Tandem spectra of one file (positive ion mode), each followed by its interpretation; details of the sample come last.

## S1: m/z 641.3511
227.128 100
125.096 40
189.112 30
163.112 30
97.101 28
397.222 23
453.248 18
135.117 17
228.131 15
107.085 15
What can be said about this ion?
Tentative composition C31H54NaO12+. Another ion of the same compound would help confirm this. RT = 5.0 min.
Peak assignments: 227.128 C12H19O4+; 189.112 C9H17O4+; 163.112 C11H15O+; 135.117 C10H15+; 125.096 C8H13O+; 107.085 C8H11+; 97.101 C7H13+

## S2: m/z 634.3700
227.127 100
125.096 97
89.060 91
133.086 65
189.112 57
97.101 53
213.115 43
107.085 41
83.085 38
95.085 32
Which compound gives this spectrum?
By mass alone: 107.085 C8H11+, 97.101 C7H13+, 95.085 C7H11+, 89.060 C4H9O2+, 83.085 C6H11+. RT = 5.1 min

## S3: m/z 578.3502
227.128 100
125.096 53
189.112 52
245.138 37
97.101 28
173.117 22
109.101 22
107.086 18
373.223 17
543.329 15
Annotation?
Tentative composition C28H52NO11+. RT = 5.0 min.
Peak assignments: 373.223 C19H33O7+; 245.138 C12H21O5+; 227.128 C12H19O4+; 189.112 C9H17O4+; 173.117 C9H17O3+; 125.096 C8H13O+; 109.101 C8H13+; 107.086 C8H11+; 97.101 C7H13+

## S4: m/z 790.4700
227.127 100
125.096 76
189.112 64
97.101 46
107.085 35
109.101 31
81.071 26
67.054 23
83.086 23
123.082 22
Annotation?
By mass alone: 109.101 C8H13+, 107.085 C8H11+, 97.101 C7H13+, 83.086 C6H11+, 81.071 C6H9+, 67.054 C5H7+. RT = 5.0 min

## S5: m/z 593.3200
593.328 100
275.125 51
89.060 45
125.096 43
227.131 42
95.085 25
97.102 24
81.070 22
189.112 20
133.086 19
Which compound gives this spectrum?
By mass alone: 97.102 C7H13+, 95.085 C7H11+, 89.060 C4H9O2+, 81.070 C6H9+. RT = 5.0 min

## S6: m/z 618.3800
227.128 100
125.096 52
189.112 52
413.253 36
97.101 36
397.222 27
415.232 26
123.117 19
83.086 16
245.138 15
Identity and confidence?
Tentative composition C31H56NO11+. RT = 5.0 min.
Peak assignments: 415.232 C21H35O8+; 413.253 C22H37O7+; 397.222 C21H33O7+; 245.138 C12H21O5+; 227.128 C12H19O4+; 189.112 C9H17O4+; 125.096 C8H13O+; 123.117 C9H15+; 97.101 C7H13+; 83.086 C6H11+

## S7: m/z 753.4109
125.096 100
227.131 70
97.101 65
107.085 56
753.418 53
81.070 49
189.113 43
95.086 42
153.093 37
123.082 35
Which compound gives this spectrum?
By mass alone: 123.082 C8H11O+, 107.085 C8H11+, 97.101 C7H13+, 95.086 C7H11+, 81.070 C6H9+. RT = 5.1 min

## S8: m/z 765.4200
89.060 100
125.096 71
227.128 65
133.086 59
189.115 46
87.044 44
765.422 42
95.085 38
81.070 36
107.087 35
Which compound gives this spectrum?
By mass alone: 107.087 C8H11+, 95.085 C7H11+, 89.060 C4H9O2+, 87.044 C4H7O2+, 81.070 C6H9+. RT = 5.0 min

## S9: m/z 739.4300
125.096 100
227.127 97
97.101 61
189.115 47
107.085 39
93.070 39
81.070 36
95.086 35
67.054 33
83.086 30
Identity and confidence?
By mass alone: 107.085 C8H11+, 97.101 C7H13+, 95.086 C7H11+, 93.070 C7H9+, 83.086 C6H11+, 81.070 C6H9+, 67.054 C5H7+. RT = 5.1 min

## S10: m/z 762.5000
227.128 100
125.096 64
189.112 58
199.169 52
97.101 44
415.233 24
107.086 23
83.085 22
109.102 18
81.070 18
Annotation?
Tentative composition C39H72NO13+. This scan alone may not settle the call. RT = 5.0 min.
Peak assignments: 415.233 C21H35O8+; 227.128 C12H19O4+; 199.169 C12H23O2+; 189.112 C9H17O4+; 125.096 C8H13O+; 109.102 C8H13+; 107.086 C8H11+; 97.101 C7H13+; 83.085 C6H11+; 81.070 C6H9+

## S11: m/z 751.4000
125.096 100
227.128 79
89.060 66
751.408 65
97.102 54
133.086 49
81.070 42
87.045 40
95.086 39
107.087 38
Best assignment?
By mass alone: 107.087 C8H11+, 97.102 C7H13+, 95.086 C7H11+, 89.060 C4H9O2+, 87.045 C4H7O2+, 81.070 C6H9+. RT = 5.1 min

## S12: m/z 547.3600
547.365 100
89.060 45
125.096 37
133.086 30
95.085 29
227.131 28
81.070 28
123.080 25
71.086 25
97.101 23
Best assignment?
Tentative formulas, best first: C27H51N2O9+ (96% of fragment height). By mass alone: 97.101 C7H13+, 95.085 C7H11+, 89.060 C4H9O2+, 81.070 C6H9+, 71.086 C5H11+. RT = 5.1 min

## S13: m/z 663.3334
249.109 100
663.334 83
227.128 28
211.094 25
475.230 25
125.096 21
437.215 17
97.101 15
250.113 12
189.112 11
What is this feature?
By mass alone: 97.101 C7H13+. RT = 5.0 min

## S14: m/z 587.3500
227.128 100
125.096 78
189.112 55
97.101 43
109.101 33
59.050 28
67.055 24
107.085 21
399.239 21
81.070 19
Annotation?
By mass alone: 109.101 C8H13+, 107.085 C8H11+, 97.101 C7H13+, 81.070 C6H9+, 67.055 C5H7+, 59.050 C3H7O+. RT = 5.0 min

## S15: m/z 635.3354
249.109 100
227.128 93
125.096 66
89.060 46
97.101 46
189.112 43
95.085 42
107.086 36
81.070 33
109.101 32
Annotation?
Tentative composition C32H52NaO11+. Another ion of the same compound would help confirm this. RT = 5.0 min.
Peak assignments: 249.109 C12H18NaO4+; 227.128 C12H19O4+; 189.112 C9H17O4+; 125.096 C8H13O+; 109.101 C8H13+; 107.086 C8H11+; 97.101 C7H13+; 95.085 C7H11+; 89.060 C4H9O2+; 81.070 C6H9+

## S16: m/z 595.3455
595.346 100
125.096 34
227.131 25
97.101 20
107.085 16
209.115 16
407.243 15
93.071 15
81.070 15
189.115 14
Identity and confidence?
Tentative composition C32H51O10+. Another ion of the same compound would help confirm this. RT = 5.0 min.
Peak assignments: 595.346 precursor; 407.243 C23H35O6+; 125.096 C8H13O+; 107.085 C8H11+; 97.101 C7H13+; 93.071 C7H9+; 81.070 C6H9+

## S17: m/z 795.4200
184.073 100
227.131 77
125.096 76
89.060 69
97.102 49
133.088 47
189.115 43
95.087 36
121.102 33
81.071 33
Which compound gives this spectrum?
By mass alone: 97.102 C7H13+, 95.087 C7H11+, 89.060 C4H9O2+, 81.071 C6H9+. RT = 5.0 min

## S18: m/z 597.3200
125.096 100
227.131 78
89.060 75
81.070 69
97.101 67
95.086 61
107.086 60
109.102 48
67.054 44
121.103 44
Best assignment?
By mass alone: 109.102 C8H13+, 107.086 C8H11+, 97.101 C7H13+, 95.086 C7H11+, 89.060 C4H9O2+, 81.070 C6H9+, 67.054 C5H7+. RT = 5.0 min

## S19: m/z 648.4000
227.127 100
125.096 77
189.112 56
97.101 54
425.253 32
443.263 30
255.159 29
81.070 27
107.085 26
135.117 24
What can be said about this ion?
By mass alone: 135.117 C10H15+, 107.085 C8H11+, 97.101 C7H13+, 81.070 C6H9+. RT = 5.0 min

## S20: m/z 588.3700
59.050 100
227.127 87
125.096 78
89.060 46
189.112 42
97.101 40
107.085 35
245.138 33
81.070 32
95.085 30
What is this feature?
Tentative composition C30H54NO10+. This scan alone may not settle the call. RT = 5.0 min.
Peak assignments: 245.138 C12H21O5+; 227.127 C12H19O4+; 189.112 C9H17O4+; 125.096 C8H13O+; 107.085 C8H11+; 97.101 C7H13+; 95.085 C7H11+; 89.060 C4H9O2+; 81.070 C6H9+; 59.050 C3H7O+

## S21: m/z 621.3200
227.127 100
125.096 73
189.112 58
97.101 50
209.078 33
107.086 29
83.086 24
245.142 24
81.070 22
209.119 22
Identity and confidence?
By mass alone: 107.086 C8H11+, 97.101 C7H13+, 83.086 C6H11+, 81.070 C6H9+. RT = 5.0 min

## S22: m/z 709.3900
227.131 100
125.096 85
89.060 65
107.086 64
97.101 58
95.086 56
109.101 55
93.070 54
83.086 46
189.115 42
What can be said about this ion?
By mass alone: 109.101 C8H13+, 107.086 C8H11+, 97.101 C7H13+, 95.086 C7H11+, 93.070 C7H9+, 89.060 C4H9O2+, 83.086 C6H11+. RT = 5.1 min

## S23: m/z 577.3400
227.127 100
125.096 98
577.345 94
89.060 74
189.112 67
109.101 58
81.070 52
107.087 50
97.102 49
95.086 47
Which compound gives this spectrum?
By mass alone: 109.101 C8H13+, 107.087 C8H11+, 97.102 C7H13+, 95.086 C7H11+, 89.060 C4H9O2+, 81.070 C6H9+. RT = 5.0 min

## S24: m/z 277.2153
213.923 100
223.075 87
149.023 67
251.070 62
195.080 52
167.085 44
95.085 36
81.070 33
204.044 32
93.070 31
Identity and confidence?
Composition C18H29O2+; not identified further. Much of the strong signal is not assigned to this ion. RT = 5.1 min

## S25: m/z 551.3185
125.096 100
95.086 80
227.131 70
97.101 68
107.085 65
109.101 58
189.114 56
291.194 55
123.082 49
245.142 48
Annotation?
By mass alone: 109.101 C8H13+, 107.085 C8H11+, 97.101 C7H13+, 95.086 C7H11+. RT = 5.0 min

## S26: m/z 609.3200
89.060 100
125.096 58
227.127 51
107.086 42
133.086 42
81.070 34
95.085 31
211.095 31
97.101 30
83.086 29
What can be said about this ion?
Tentative composition C30H50NaO11+. RT = 5.0 min.
Peak assignments: 227.127 C12H19O4+; 211.095 C9H16NaO4+; 133.086 C6H13O3+; 125.096 C8H13O+; 107.086 C8H11+; 97.101 C7H13+; 95.085 C7H11+; 89.060 C4H9O2+; 83.086 C6H11+; 81.070 C6H9+

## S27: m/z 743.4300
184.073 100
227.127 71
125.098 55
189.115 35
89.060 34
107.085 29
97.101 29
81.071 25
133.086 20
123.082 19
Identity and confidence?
By mass alone: 107.085 C8H11+, 97.101 C7H13+, 89.060 C4H9O2+, 81.071 C6H9+. RT = 5.0 min

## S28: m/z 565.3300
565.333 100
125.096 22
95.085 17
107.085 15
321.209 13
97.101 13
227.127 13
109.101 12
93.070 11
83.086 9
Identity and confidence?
By mass alone: 109.101 C8H13+, 107.085 C8H11+, 97.101 C7H13+, 95.085 C7H11+, 93.070 C7H9+, 83.086 C6H11+. RT = 5.1 min

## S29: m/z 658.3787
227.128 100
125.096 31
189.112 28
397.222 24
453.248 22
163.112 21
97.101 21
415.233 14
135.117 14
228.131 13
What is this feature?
Tentative composition C33H56NO12+. Another ion of the same compound would help confirm this. RT = 5.0 min.
Peak assignments: 453.248 C24H37O8+; 415.233 C21H35O8+; 397.222 C21H33O7+; 227.128 C12H19O4+; 189.112 C9H17O4+; 163.112 C11H15O+; 135.117 C10H15+; 125.096 C8H13O+; 97.101 C7H13+

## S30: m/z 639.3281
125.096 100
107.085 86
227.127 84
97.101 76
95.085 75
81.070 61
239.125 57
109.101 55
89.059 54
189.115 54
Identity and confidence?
By mass alone: 109.101 C8H13+, 107.085 C8H11+, 97.101 C7H13+, 95.085 C7H11+, 89.059 C4H9O2+, 81.070 C6H9+. RT = 5.1 min

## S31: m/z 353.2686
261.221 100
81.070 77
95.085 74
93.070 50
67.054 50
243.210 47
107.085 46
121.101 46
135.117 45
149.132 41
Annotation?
A weak lead: MG 18:3, C21H36O4, [M+H]+. RT = 5.0 min.
Peak assignments: 261.221 C18H29O+; 243.210 C18H27+; 149.132 C11H17+; 135.117 C10H15+; 121.101 C9H13+; 107.085 C8H11+; 95.085 C7H11+; 93.070 C7H9+; 81.070 C6H9+; 67.054 C5H7+

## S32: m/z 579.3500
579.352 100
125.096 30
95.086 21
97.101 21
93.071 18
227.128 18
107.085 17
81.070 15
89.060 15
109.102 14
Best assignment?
By mass alone: 109.102 C8H13+, 107.085 C8H11+, 97.101 C7H13+, 95.086 C7H11+, 93.071 C7H9+, 89.060 C4H9O2+, 81.070 C6H9+. RT = 5.1 min

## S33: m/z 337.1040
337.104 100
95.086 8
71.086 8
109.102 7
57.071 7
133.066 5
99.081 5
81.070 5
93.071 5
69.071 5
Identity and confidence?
Ion C18H18NaO5+, likely [M+Na]+ of C18H18O5; structure open. This scan alone may not settle the call. RT = 5.1 min.
Peak assignments: 337.104 precursor; 109.102 C8H13+; 99.081 C6H11O+; 95.086 C7H11+; 93.071 C7H9+; 81.070 C6H9+; 71.086 C5H11+; 69.071 C5H9+; 57.071 C4H9+

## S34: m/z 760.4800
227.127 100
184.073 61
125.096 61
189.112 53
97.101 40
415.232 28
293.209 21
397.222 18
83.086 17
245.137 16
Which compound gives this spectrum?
By mass alone: 97.101 C7H13+, 83.086 C6H11+. RT = 5.1 min

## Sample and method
Species: Homo sapiens
MS platform: Q Exactive
Study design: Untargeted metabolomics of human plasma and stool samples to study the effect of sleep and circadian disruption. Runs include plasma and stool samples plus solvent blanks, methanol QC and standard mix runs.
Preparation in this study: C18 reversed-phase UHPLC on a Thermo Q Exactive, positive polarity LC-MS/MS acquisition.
Material: feces
Method: C18 RP-UHPLC, positive mode, Q Exactive
Dataset: ONR HumanStudy
